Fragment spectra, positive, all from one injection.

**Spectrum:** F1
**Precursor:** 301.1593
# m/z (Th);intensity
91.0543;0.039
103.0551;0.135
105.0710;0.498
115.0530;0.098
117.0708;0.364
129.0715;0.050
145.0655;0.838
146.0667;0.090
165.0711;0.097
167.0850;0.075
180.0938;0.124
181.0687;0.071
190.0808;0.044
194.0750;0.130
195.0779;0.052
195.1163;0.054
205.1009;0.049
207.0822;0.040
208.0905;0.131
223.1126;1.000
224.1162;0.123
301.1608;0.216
Losses from the precursor: C6H6 to 223.1126. Tentative composition C22H21O+. Confidence 0.84. tR 515 s.

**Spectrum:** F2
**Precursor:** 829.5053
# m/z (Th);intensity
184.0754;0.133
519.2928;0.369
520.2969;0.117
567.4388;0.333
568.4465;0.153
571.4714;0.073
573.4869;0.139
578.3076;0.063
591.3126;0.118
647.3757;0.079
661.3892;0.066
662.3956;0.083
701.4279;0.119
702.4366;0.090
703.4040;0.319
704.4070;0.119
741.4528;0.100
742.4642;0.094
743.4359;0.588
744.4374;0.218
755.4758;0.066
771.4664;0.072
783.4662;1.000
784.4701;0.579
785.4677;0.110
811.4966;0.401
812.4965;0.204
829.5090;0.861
Losses from the precursor: H2O to 811.4966, C2H6O to 783.4662. Formula: undetermined. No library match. tR 545 s.

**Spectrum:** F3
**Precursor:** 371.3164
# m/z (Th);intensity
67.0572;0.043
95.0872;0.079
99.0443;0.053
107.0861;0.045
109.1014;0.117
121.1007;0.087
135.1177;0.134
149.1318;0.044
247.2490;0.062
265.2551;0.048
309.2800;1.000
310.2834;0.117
Tentatively 2-(2-hydroxyethoxy)ethyl (Z)-octadec-9-enoate, CCCCCCCCC=CCCCCCCCC(=O)OCCOCCO or a related isomer (C22H42O4, [M+H]+). Confidence 0.56. tR 551 s.
Structure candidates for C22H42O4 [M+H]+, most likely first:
  2-(2-hydroxyethoxy)ethyl (Z)-octadec-9-enoate, CCCCCCCCC=CCCCCCCCC(=O)OCCOCCO, p=0.56
  none of these, p=0.44

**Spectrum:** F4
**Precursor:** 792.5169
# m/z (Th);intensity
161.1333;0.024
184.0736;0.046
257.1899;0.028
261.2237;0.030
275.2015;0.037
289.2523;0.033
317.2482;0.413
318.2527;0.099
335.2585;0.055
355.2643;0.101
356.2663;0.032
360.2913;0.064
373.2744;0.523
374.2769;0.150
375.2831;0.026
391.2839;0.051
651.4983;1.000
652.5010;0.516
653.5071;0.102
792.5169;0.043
Losses from the precursor: C2H8NO4P to 651.4983. Tentative composition C44H75NO9P+. Confidence 0.70. tR 601 s.

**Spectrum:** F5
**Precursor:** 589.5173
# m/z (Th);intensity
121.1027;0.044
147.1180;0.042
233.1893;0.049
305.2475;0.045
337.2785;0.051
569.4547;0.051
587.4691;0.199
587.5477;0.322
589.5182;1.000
Small ions: 147.1180 C11H15+, 121.1027 C9H13+. Formula: undetermined. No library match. tR 606 s.

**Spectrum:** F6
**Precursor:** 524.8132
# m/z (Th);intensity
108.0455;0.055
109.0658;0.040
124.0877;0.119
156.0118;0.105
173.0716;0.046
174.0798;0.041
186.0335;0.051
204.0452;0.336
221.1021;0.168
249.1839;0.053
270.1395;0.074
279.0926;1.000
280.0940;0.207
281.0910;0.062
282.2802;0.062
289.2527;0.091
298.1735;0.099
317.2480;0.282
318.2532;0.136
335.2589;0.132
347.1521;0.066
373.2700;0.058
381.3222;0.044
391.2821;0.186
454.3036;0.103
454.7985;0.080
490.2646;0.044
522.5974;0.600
Small ions: 124.0877 C6H10N3+, 108.0455 C6H6NO+. Formula: undetermined. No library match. tR 611 s.

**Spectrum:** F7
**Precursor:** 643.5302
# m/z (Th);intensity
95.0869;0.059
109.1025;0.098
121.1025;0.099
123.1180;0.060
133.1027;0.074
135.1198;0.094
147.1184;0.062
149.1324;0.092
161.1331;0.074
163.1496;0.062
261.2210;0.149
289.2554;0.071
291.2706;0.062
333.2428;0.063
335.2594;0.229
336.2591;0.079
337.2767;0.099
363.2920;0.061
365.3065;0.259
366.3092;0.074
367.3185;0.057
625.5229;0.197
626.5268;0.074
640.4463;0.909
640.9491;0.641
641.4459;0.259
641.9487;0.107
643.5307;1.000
Losses from the precursor: H2O to 625.5229. Tentative composition C41H71O5+. Much of the strong signal is not assigned to this ion. tR 620 s.

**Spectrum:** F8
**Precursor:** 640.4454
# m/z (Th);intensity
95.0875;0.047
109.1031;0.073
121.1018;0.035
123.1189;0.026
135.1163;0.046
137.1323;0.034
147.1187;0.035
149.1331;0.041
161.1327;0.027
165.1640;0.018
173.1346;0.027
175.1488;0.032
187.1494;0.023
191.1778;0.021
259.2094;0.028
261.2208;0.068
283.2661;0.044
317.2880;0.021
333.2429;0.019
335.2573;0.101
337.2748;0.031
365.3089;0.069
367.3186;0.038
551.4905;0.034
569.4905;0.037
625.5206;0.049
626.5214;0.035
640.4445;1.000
Tentative composition C35H62NO9+. tR 621 s.

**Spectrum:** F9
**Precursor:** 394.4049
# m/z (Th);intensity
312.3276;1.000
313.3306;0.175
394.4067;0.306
Tentative composition C26H52NO+. Confidence 0.88. tR 644 s.

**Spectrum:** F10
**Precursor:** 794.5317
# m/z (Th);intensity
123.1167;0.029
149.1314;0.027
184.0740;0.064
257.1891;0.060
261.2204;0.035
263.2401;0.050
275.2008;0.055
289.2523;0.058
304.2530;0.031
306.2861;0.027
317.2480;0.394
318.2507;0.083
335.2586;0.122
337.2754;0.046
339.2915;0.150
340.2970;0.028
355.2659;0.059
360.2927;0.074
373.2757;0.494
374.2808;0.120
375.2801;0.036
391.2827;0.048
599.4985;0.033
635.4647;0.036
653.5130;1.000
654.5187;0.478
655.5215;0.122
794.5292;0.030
Losses from the precursor: C2H8NO4P to 653.5130. Tentative composition C44H77NO9P+. Confidence 0.58. tR 650 s.

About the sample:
Source given for the study: food metagenome
Mass spectrometer: maXis
Run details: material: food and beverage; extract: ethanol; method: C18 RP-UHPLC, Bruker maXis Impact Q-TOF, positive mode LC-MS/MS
Data set: Global Foodomics dataset 3500
